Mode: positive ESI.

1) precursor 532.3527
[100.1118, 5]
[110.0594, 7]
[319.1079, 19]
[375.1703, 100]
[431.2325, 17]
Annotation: Ranked ion formulas (unconfirmed): C31H51NO4P+, score 0.87. The first would be C31H50NO4P as [M+H]+. Assuming C31H51NO4P+: fragment formulas: 431.2325 C25H36O4P+, 375.1703 C21H28O4P+, 319.1079 C17H20O4P+, 110.0594 C6H8NO+, 100.1118 C6H14N+. Observed at 1422 s.

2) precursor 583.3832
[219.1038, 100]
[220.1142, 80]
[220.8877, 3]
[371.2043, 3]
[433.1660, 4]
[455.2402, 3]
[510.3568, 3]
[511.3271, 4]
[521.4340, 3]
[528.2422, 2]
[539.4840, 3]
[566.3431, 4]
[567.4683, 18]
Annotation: Tentative composition C33H51N4O5+. Another ion of the same compound would help confirm this. Observed at 1156 s.
Annotated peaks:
219.1038: C16H13N+•

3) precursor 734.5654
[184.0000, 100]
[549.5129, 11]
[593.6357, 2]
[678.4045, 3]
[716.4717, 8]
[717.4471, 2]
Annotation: Ranked ion formulas (unconfirmed): C40H81NO8P+, score 0.68. The first would be C40H80NO8P as [M+H]+. Observed at 1167 s.

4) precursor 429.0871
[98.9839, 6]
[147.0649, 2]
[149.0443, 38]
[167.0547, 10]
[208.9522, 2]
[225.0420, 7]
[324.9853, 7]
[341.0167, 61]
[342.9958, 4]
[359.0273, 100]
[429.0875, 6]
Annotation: Reads as siloxane background ion. Observed at 1442 s.

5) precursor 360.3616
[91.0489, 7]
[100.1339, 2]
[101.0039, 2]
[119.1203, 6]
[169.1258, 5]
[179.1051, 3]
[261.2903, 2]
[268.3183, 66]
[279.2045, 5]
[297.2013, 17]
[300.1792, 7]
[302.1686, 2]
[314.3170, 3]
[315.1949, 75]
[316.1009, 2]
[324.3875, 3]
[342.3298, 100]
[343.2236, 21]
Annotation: Tentative composition C25H46N+. This scan alone may not settle the call. Observed at 1261 s.

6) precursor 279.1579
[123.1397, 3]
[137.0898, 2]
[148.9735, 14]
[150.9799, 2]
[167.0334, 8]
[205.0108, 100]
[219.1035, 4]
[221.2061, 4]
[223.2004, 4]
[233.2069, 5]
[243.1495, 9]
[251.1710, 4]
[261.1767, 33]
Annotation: Ion formula C16H23O4+; adduct and structure open. This scan alone may not settle the call. Much of the strong signal is not assigned to this ion. Observed at 1470 s.

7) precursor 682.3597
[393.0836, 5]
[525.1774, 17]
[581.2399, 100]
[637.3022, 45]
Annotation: Ranked ion formulas (unconfirmed): C35H56NO10S+, score 0.18. Neutral losses: C2H7N to 637.3022. Observed at 1209 s.

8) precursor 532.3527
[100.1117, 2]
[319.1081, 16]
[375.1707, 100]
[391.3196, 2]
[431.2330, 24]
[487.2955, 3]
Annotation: Ranked ion formulas (unconfirmed): C31H51NO4P+, score 0.25. Observed at 1211 s.

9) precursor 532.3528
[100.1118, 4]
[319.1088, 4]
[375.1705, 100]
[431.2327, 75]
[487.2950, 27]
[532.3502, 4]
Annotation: Ranked ion formulas (unconfirmed): C31H51NO4P+, score 0.20. Neutral losses: C2H7N to 487.2950. Observed at 1278 s.

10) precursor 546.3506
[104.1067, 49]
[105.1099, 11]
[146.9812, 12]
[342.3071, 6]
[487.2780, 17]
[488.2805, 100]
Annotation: Ion formula C26H54NNaO7P+; adduct and structure open. This scan alone may not settle the call. Much of the strong signal is not assigned to this ion. Observed at 1268 s.

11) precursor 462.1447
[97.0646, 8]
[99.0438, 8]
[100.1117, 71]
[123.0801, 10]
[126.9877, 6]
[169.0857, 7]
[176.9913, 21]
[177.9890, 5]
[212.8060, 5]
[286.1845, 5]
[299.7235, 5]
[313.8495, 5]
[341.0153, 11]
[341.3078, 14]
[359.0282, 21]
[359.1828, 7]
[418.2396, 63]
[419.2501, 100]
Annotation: By mass alone: 123.0801 C8H11O+, 100.1117 C6H14N+, 99.0438 C5H7O2+, 97.0646 C6H9O+. Observed at 1141 s.

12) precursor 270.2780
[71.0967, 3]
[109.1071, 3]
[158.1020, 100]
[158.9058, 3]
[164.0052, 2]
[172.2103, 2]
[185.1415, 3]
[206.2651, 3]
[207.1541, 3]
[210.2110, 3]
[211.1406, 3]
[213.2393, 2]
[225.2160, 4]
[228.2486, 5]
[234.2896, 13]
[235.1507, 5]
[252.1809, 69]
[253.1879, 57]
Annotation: Tentative composition C17H36NO+. Much of the strong signal is not assigned to this ion. Observed at 1226 s.

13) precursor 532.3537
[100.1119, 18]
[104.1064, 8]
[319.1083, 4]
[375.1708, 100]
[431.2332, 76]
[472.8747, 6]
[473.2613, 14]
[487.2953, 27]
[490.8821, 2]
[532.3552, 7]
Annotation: Ranked ion formulas (unconfirmed): C30H50N3O3S+, score 0.14. Neutral losses: C2H7N to 487.2953. By mass alone: 104.1064 C5H14NO+, 100.1119 C6H14N+. Observed at 1089 s.

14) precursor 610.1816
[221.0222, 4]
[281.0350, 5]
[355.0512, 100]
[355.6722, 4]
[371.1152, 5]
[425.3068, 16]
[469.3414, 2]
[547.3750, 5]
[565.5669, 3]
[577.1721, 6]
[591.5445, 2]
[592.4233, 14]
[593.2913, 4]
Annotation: Reads as siloxane background ion. This scan alone may not settle the call. Observed at 1395 s.

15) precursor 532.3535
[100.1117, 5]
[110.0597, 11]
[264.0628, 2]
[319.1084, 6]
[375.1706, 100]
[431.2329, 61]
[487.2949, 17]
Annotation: Ranked ion formulas (unconfirmed): C30H50N3O3S+, score 0.11. By mass alone: 110.0597 C6H8NO+. Observed at 1348 s.

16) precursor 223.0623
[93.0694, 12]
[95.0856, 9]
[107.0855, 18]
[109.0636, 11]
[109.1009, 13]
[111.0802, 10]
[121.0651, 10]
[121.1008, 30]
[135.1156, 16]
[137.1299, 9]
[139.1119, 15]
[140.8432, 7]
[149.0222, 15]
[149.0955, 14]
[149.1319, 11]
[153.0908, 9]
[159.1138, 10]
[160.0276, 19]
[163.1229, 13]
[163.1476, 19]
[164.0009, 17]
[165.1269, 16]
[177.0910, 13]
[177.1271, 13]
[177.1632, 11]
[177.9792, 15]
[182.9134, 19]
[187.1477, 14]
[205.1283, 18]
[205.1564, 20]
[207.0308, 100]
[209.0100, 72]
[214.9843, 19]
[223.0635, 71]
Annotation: By mass alone: 121.0651 C8H9O+, 111.0802 C7H11O+, 107.0855 C8H11+, 95.0856 C7H11+, 93.0694 C7H9+. Observed at 1105 s.

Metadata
Sample origin: Mus musculus
Mass spectrometer: LTQ Orbitrap Velos Pro
Run details: method: lipidomics LC-MS/MS positive mode, LTQ Orbitrap Velos Pro; material: lung; time: 2 days
Dataset: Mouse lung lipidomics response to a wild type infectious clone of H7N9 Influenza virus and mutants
